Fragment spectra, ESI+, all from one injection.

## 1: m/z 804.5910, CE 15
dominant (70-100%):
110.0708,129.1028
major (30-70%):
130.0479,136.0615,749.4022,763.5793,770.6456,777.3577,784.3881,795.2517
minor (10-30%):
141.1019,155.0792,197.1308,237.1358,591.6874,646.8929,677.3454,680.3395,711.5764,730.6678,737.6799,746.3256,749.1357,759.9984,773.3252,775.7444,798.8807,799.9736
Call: By mass alone: 129.1028 C6H13N2O+, 110.0708 C5H8N3+. Often a marker: 110.0708 (histidine immonium); isomers are possible. The spectrum may be mixed. Retention time: 812 s.

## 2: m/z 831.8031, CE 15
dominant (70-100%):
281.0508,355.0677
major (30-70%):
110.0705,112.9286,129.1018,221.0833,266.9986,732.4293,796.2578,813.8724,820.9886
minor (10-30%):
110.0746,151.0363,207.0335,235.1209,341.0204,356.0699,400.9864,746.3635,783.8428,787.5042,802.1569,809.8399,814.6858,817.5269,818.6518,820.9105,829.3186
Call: By mass alone: 110.0705 C5H8N3+. Often a marker: 110.0705 (histidine immonium); isomers are possible. The spectrum may be mixed. Retention time: 814 s.

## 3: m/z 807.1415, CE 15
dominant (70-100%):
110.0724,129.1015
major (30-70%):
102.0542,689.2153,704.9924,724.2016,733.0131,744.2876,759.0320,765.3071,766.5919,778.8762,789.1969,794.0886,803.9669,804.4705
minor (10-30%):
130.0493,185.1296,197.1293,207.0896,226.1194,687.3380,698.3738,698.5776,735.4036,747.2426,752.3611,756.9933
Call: By mass alone: 130.0493 C5H8NO3+, 102.0542 C4H8NO2+. The spectrum may be mixed. Retention time: 814 s.

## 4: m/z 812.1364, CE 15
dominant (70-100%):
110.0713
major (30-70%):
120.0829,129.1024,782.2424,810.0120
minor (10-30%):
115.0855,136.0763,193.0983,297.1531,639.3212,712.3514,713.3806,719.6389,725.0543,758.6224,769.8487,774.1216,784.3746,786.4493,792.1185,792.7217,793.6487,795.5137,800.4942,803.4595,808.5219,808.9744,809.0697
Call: By mass alone: 136.0763 C8H10NO+, 129.1024 C6H13N2O+. Often a marker: 136.0763 (tyrosine immonium); isomers are possible. The spectrum may be mixed. Retention time: 815 s.

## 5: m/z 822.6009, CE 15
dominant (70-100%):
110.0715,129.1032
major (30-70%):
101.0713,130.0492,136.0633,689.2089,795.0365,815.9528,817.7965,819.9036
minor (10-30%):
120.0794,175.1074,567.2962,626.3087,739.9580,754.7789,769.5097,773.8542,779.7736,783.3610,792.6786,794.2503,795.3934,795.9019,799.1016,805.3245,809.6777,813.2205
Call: By mass alone: 130.0492 C5H8NO3+, 129.1032 C6H13N2O+, 101.0713 C4H9N2O+. The spectrum may be mixed. Retention time: 815 s.

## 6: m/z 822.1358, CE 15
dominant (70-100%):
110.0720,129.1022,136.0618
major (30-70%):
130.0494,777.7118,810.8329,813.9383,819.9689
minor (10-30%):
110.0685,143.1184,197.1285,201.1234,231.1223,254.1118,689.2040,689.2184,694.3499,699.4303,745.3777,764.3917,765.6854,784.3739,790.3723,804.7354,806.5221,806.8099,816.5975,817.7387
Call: By mass alone: 143.1184 C7H15N2O+, 130.0494 C5H8NO3+. The spectrum may be mixed. Retention time: 819 s.

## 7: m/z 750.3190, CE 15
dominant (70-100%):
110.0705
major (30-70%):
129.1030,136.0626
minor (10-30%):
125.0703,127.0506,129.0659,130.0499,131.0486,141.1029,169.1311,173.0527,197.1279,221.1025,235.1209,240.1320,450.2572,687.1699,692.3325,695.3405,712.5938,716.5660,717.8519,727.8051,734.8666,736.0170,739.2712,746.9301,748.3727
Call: By mass alone: 141.1029 C7H13N2O+, 130.0499 C5H8NO3+, 129.1030 C6H13N2O+, 129.0659 C5H9N2O2+, 110.0705 C5H8N3+. Often a marker: 110.0705 (histidine immonium); isomers are possible. The spectrum may be mixed. Retention time: 820 s.

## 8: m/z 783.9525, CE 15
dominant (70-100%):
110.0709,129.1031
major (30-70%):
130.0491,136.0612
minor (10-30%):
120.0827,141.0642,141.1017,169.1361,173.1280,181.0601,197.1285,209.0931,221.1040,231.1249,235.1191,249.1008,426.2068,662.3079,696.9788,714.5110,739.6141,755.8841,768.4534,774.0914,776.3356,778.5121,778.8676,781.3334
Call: By mass alone: 130.0491 C5H8NO3+, 129.1031 C6H13N2O+, 110.0709 C5H8N3+. Often a marker: 110.0709 (histidine immonium); isomers are possible. The spectrum may be mixed. Retention time: 821 s.

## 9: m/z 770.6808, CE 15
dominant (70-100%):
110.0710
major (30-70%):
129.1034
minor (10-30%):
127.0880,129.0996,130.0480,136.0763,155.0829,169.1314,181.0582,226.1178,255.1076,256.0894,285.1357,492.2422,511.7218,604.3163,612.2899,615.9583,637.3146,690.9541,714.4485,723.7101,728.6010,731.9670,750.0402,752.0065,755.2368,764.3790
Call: By mass alone: 136.0763 C8H10NO+, 110.0710 C5H8N3+. Often a marker: 136.0763 (tyrosine immonium), 110.0710 (histidine immonium); isomers are possible. The spectrum may be mixed. Retention time: 824 s.

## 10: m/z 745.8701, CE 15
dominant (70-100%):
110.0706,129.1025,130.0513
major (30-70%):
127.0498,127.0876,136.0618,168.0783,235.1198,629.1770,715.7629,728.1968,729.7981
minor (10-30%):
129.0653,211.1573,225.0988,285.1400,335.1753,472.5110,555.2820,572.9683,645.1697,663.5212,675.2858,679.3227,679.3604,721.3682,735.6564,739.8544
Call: By mass alone: 129.1025 C6H13N2O+, 129.0653 C5H9N2O2+, 127.0876 C6H11N2O+, 127.0498 C5H7N2O2+, 110.0706 C5H8N3+. Often a marker: 110.0706 (histidine immonium); isomers are possible. The spectrum may be mixed. Retention time: 824 s.

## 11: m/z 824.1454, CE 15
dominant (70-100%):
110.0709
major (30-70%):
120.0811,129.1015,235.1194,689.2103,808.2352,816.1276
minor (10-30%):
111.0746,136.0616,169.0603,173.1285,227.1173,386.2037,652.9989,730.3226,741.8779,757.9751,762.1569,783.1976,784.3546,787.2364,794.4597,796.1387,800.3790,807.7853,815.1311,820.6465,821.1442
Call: Tentative composition C24H41N7O17P3S+. The spectrum may be mixed. Retention time: 825 s.

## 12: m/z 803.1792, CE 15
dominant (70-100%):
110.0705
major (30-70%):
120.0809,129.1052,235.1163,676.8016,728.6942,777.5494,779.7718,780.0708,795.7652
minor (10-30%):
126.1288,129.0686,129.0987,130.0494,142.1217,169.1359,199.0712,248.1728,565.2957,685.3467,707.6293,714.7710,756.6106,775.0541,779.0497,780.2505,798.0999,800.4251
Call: By mass alone: 130.0494 C5H8NO3+, 120.0809 C8H10N+, 110.0705 C5H8N3+. Often a marker: 120.0809 (phenylalanine immonium), 110.0705 (histidine immonium); isomers are possible. The spectrum may be mixed. Retention time: 845 s.

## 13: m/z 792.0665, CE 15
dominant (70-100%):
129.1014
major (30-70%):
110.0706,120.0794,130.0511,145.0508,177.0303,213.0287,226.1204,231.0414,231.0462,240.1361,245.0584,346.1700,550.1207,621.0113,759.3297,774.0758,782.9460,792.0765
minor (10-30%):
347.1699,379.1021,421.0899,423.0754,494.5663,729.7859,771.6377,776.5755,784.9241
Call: By mass alone: 110.0706 C5H8N3+. Often a marker: 110.0706 (histidine immonium); isomers are possible. The spectrum may be mixed. Retention time: 845 s.

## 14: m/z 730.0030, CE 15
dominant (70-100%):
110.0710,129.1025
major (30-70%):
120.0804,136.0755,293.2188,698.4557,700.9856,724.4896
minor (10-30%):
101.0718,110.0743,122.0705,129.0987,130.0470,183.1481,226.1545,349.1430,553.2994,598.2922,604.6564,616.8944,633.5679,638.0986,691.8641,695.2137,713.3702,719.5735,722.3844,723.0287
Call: By mass alone: 129.1025 C6H13N2O+, 122.0705 C6H8N3+, 120.0804 C8H10N+, 110.0710 C5H8N3+, 101.0718 C4H9N2O+. Often a marker: 120.0804 (phenylalanine immonium), 110.0710 (histidine immonium); isomers are possible. The spectrum may be mixed. Retention time: 858 s.

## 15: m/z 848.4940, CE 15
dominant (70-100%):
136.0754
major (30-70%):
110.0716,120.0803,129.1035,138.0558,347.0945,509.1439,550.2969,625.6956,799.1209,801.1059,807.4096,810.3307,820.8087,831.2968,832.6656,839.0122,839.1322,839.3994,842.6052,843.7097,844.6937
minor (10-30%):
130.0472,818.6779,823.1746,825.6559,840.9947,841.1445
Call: By mass alone: 138.0558 C7H8NO2+, 120.0803 C8H10N+. Often a marker: 120.0803 (phenylalanine immonium); isomers are possible. The spectrum may be mixed. Retention time: 871 s.

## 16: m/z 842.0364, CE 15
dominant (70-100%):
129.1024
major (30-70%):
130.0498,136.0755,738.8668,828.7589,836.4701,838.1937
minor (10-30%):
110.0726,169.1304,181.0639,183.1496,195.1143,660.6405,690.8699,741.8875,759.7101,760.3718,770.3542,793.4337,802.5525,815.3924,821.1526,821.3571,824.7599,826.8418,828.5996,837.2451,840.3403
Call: By mass alone: 130.0498 C5H8NO3+, 129.1024 C6H13N2O+. The spectrum may be mixed. Retention time: 874 s.

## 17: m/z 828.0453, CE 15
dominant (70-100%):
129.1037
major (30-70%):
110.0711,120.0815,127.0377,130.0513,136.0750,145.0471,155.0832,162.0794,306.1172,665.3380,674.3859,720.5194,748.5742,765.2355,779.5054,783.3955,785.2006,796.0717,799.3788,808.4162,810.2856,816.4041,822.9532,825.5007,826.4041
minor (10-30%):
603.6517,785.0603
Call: By mass alone: 120.0815 C8H10N+, 110.0711 C5H8N3+. Often a marker: 120.0815 (phenylalanine immonium), 110.0711 (histidine immonium); isomers are possible. The spectrum may be mixed. Retention time: 878 s.

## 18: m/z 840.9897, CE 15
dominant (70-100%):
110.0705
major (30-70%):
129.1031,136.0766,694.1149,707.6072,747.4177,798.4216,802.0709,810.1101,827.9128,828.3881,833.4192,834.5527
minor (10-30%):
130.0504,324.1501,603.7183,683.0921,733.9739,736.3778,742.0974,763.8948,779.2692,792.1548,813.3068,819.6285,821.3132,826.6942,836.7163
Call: By mass alone: 136.0766 C8H10NO+, 130.0504 C5H8NO3+, 129.1031 C6H13N2O+, 110.0705 C5H8N3+. Often a marker: 136.0766 (tyrosine immonium), 110.0705 (histidine immonium); isomers are possible. The spectrum may be mixed. Retention time: 878 s.

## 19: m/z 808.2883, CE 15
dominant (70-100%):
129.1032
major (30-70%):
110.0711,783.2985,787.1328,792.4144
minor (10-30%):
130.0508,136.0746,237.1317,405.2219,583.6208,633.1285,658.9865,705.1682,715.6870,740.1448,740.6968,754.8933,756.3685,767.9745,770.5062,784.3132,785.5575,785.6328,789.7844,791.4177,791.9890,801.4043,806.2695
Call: By mass alone: 130.0508 C5H8NO3+, 129.1032 C6H13N2O+, 110.0711 C5H8N3+. Often a marker: 110.0711 (histidine immonium); isomers are possible. The spectrum may be mixed. Retention time: 880 s.

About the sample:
Instrument: Waters SYNAPT G2-S
